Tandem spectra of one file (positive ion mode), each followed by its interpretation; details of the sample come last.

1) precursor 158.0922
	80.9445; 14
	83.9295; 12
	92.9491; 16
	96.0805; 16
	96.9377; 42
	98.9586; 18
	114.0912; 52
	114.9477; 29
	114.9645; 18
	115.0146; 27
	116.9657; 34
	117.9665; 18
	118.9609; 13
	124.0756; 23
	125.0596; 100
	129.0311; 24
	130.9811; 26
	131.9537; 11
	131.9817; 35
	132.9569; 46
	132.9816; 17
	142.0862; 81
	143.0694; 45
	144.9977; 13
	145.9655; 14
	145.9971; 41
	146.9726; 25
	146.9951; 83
Unknown. Retention time: 4.2 min.

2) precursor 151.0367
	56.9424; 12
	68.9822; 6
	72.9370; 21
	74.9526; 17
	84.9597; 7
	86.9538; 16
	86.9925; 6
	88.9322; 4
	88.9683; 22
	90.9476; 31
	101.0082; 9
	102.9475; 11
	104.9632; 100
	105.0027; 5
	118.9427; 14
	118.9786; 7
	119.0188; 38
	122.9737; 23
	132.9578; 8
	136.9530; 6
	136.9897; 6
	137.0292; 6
Reads as inorganic or metal-containing ion. (p = 0.80). Retention time: 4.2 min.

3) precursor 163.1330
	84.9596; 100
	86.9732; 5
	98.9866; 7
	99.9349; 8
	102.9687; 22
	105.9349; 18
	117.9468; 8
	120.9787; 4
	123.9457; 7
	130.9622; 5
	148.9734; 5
Reads as inorganic or metal-containing ion. (p = 0.80). Retention time: 4.2 min.

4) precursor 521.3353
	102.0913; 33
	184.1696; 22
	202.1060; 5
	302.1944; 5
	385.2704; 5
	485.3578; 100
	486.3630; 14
Precursor loses HCl to 485.3578. Retention time: 4.2 min.

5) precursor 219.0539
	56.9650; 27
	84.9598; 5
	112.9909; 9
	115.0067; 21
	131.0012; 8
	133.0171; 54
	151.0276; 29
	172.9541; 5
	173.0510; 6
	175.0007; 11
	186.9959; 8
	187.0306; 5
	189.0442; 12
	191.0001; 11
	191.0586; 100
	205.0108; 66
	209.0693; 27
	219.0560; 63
Reads as calcium adduct ion (CaC7H15O5+). (p = 0.96). Retention time: 4.2 min.

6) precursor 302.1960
	62.0602; 4 [C2H8NO+]
	81.0698; 6 [C6H9+]
	102.0913; 94 [C5H12NO+]
	123.1167; 29 [C9H15+]
	128.1069; 4 [C7H14NO+]
	302.1956; 100 [precursor]
[M+H]+ of C15H27NO5; best candidate, uncertain: CC1(C)CC(OC(=O)CCC(=O)O)CC(C)(C)N1CCO. (p = 0.66). Retention time: 4.2 min.
Ranked candidates for C15H27NO5 [M+H]+: CC1(C)CC(OC(=O)CCC(=O)O)CC(C)(C)N1CCO, p=0.66; CC1(C)CC(O)CC(C)(C)N1CCOC(=O)CCC(=O)O, p=0.05; CCON1C(C)(C)CC(OC(=O)CCC(=O)O)CC1(C)C, p=0.04; CC(O)N1C(C)(C)CC(OC(=O)CCC(=O)O)CC1(C)C, p=0.03; none of these, p=0.22

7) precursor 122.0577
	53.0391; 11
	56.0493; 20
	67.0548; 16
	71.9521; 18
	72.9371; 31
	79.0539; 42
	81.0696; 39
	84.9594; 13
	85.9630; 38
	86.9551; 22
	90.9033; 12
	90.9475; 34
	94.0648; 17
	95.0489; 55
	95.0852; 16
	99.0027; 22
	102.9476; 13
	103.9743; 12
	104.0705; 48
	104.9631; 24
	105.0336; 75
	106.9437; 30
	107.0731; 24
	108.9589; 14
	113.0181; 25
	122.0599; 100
Ion formula probably C5H9NNaO+. This ion alone may not settle the call. Retention time: 4.2 min.

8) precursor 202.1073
	58.0654; 6 [C3H8N+]
	84.0807; 24 [C5H10N+]
	99.0440; 14 [C5H7O2+]
	101.0231; 8 [C4H5O3+]
	102.0913; 33 [C5H12NO+]
	145.0494; 100 [C6H9O4+ loss of C3H7N]
	170.9891; 4
	185.0080; 5
	188.9999; 24
	202.1076; 95 [precursor]
Ion formula probably C9H16NO4+. May be an in-source fragment. (p = 0.87). Retention time: 4.2 min.

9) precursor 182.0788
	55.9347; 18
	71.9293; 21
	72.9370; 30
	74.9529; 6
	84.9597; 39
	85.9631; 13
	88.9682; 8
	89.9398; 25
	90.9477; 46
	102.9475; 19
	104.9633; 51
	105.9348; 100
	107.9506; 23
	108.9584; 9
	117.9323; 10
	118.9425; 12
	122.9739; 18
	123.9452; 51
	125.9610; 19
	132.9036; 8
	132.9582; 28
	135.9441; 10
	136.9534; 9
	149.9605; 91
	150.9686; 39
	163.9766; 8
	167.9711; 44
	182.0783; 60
Reads as inorganic or metal-containing ion. (p = 0.80). Retention time: 4.2 min.

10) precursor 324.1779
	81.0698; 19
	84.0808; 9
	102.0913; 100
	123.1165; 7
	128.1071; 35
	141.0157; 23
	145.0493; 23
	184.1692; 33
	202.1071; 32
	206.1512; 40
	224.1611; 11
Formula candidates: C15H27NNaO5+, score 0.09. Retention time: 4.2 min.

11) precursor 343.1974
	70.0653; 100 [C4H8N+]
	101.0717; 6 [C4H9N2O+]
	115.0864; 29 [C5H11N2O+]
	118.0807; 5
	129.0661; 6 [C5H9N2O2+]
	172.0946; 6
	183.1138; 13
	198.1228; 19 [C9H16N3O2+]
	226.1189; 82 [C10H16N3O3+]
	228.1340; 36 [C10H18N3O3+]
	229.1176; 22 [C10H17N2O4+]
	246.1427; 15
	287.8915; 8
	297.8770; 18
	315.8862; 34
	326.1721; 16
	329.9019; 12
	343.1976; 65 [precursor]
Likely Pro-Gln-Val, CC(C)C(NC(=O)C(CCC(N)=O)NC(=O)C1CCCN1)C(=O)O or a close isomer (C15H26N4O5, [M+H]+). Likely class: Carboxylic acids and derivatives. (p = 0.72). Retention time: 4.1 min.
Ranked candidates for C15H26N4O5 [M+H]+: Pro-Gln-Val, CC(C)C(NC(=O)C(CCC(N)=O)NC(=O)C1CCCN1)C(=O)O, p=0.72; none of these, p=0.28

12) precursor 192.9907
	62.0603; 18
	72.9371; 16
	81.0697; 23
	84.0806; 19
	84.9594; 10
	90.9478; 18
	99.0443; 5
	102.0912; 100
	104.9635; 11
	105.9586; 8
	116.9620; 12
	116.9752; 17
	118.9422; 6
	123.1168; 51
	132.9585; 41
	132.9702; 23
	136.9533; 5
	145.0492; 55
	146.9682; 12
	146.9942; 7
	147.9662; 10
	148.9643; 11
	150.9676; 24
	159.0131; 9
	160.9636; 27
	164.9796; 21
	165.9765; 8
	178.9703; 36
Reads as inorganic or metal-containing ion. (p = 0.80). Retention time: 4.2 min.

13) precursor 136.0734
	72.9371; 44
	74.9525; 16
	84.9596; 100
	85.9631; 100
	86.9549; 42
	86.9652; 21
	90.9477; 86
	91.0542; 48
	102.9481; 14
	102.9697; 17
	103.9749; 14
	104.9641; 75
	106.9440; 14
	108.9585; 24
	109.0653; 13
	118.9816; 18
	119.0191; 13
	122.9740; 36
Reads as inorganic or metal-containing ion. (p = 0.80). Retention time: 4.2 min.

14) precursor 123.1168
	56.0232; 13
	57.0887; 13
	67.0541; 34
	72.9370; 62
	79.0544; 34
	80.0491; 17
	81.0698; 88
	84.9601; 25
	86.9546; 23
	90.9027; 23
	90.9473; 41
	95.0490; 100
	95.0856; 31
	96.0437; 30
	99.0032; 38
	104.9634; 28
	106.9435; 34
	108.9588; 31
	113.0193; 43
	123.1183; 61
Ion formula probably C9H15+. May be an in-source fragment. Retention time: 4.2 min.

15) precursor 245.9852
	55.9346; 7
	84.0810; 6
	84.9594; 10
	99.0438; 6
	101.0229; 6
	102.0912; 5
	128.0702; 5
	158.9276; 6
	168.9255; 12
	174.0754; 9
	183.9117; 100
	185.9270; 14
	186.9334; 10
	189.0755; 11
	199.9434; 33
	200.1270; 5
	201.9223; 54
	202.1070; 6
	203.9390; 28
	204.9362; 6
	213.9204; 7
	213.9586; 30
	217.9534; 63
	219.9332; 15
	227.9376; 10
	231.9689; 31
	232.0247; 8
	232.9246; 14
Reads as inorganic or metal-containing ion. (p = 0.80). Retention time: 4.2 min.

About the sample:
Source: Mus musculus
Instrument: Q Exactive HF
Material: pancreatic islets
Study: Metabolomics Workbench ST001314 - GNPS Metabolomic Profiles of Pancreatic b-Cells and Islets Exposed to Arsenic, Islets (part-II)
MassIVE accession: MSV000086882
